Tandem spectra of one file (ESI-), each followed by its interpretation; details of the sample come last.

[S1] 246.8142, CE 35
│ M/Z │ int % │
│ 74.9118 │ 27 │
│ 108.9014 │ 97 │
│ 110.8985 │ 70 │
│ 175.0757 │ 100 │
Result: Likely inorganic or metal-containing ion. This scan alone may not settle the call. (p = 0.78) The spectrum may be mixed. Retention time: 21.2 min.

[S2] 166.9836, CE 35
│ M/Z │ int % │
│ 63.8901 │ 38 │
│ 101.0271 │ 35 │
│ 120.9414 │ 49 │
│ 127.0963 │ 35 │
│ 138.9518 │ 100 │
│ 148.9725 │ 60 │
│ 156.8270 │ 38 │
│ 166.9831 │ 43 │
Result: Likely inorganic or metal-containing ion. (p = 0.65). Retention time: 21.2 min.

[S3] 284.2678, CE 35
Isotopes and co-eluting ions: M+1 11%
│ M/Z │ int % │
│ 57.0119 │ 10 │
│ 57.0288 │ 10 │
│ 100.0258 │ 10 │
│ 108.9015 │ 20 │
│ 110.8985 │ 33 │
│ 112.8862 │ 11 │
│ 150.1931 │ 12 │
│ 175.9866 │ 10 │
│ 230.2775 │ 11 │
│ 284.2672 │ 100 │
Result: Tentative composition C18H35O2-. What was isolated is the M+1 isotope of that ion. Retention time: 21.2 min.

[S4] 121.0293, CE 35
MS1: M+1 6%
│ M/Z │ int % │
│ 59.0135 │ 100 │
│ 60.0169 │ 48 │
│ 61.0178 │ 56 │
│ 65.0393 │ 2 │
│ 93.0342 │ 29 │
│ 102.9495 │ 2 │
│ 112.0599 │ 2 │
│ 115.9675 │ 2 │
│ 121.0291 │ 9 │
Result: Ion C7H5O2-, likely [M-H]- of C7H6O2; structure open. Retention time: 21.2 min.

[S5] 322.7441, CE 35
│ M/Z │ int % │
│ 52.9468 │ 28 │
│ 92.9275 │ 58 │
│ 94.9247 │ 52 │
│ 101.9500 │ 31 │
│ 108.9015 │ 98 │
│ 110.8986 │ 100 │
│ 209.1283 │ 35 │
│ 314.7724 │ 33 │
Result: Likely inorganic or metal-containing ion. (p = 0.80). Retention time: 21.2 min.

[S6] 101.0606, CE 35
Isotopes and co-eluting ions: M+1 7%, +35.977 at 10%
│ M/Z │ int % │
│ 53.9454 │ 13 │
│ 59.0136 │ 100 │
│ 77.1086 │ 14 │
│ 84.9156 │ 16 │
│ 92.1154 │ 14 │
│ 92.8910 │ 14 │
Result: Tentative composition C5H9O2-. This scan alone may not settle the call. (p = 0.88). Retention time: 21.2 min.
Peak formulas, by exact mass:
59.0136: C2H3O2-

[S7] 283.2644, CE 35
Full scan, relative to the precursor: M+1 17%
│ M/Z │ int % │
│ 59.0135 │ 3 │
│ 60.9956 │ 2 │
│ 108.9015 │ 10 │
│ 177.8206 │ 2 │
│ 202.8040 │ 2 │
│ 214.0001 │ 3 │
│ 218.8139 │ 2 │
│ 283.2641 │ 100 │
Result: Tentative composition C18H35O2-. Retention time: 21.2 min.

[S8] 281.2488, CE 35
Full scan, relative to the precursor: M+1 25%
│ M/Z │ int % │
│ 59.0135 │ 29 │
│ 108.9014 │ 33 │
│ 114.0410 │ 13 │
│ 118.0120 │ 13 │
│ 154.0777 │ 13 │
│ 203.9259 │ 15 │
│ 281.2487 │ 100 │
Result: Tentative composition C18H33O2-. This scan alone may not settle the call. Retention time: 21.2 min.

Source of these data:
Sample origin: Vibrio cholerae
MS platform: Thermo Fusion Orbitrap
This injection: strain: N16961 background; method: hilic neg; material: bacterial cells; factor: mutanat; sample source: Bacterial origin
Dataset: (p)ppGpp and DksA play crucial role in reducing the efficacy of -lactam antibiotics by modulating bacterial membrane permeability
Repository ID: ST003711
